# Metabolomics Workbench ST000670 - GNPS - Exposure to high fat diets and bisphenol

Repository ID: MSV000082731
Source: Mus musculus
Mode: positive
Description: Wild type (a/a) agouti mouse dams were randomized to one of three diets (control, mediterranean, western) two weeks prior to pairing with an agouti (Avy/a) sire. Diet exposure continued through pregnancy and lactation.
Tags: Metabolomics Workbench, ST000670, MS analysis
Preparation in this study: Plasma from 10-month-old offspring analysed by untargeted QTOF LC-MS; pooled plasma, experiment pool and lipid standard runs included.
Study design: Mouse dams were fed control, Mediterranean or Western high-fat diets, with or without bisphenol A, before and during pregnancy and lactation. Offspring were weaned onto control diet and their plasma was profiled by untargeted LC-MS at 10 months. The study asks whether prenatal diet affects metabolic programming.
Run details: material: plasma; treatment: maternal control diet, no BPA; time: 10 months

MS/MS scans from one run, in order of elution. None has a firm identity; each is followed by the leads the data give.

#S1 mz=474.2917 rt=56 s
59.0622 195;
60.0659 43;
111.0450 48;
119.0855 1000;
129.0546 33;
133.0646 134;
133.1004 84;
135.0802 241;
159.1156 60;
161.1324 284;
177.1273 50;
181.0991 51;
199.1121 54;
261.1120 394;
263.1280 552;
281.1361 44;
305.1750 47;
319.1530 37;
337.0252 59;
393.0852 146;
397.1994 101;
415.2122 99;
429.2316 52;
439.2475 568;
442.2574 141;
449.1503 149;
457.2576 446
Fragments with one fitting formula: 161.1324 C12H17+, 119.0855 C9H11+. No confident formula. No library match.

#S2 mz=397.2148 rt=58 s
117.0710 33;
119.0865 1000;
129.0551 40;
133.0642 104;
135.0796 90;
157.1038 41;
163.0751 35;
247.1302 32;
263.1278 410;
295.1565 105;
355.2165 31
Fragments with one fitting formula: 119.0865 C9H11+. Ranked ion formulas (unconfirmed): C20H33N2O4S+ (76% of fragment height). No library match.

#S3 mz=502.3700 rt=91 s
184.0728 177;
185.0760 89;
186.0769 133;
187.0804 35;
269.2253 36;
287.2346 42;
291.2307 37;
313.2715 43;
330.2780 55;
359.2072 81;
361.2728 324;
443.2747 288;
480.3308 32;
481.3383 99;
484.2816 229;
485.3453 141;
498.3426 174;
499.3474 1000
Best ion formula, uncertain: C27H52NO7+. A better scan would help confirm this.

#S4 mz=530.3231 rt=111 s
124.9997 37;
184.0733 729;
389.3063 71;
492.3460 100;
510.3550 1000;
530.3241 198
Best ion formula, uncertain: C27H49NO7P+. Some main peaks are unassigned, so the spectrum may be mixed.

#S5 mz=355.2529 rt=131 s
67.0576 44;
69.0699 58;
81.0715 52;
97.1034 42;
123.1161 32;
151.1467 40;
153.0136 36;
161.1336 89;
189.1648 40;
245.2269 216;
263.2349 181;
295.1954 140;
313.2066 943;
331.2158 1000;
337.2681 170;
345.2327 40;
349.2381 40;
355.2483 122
Mass differences fit C3H6 to 313.2066. Fragments with one fitting formula: 161.1336 C12H17+, 69.0699 C5H9+. No confident formula. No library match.

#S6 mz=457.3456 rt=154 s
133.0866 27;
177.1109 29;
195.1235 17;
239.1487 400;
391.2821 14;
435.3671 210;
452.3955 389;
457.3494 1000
C24H50NaO6+; most likely C24H50O6 as [M+Na]+. No structure assigned.

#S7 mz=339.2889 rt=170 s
69.0787 50;
83.0877 55;
95.0847 52 <C7H11+>;
98.9800 53;
135.1148 35;
177.0064 81;
190.9549 42;
195.0231 109;
237.0236 58;
237.0616 35;
237.1518 105;
250.9697 36;
265.2547 49 <C18H33O+ (C3H6O2 lost)>;
292.9895 91;
325.1778 109;
325.2724 1000 <C20H37O3+ (CH2 lost)>;
339.2882 824 <precursor>
Best ion formula, uncertain: C21H39O3+.
Chance of each structure for C21H38O3 [M+H]+: 0.07 Glycidyl oleate, CCCCCCCCC=CCCCCCCCC(=O)OCC1CO1; 0.93 something else

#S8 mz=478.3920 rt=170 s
88.0760 69 <C4H10NO+>;
88.1128 1000 <C5H14N+>;
247.2426 96 <C18H31+>;
265.2544 151 <C18H33O+>;
283.2757 46;
339.2884 117 <C21H39O3+>;
357.2999 174 <C21H41O4+>;
478.3907 547 <precursor>
Best ion formula, uncertain: C29H52NO4+. A better scan would help confirm this.
